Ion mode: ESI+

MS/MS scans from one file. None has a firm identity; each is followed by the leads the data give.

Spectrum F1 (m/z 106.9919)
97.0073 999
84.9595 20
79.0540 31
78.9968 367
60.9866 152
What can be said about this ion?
Likely aluminium adduct ion: AlCH4O4+.

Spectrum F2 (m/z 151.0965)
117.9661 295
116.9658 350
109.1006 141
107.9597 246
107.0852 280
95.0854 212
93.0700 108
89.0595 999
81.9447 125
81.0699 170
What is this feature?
C6H15O4+; most likely C6H14O4 as [M+H]+. No structure assigned.

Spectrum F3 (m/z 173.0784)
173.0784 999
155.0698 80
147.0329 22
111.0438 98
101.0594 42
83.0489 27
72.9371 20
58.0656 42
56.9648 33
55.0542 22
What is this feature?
By mass alone: 101.0594 C5H9O2+.
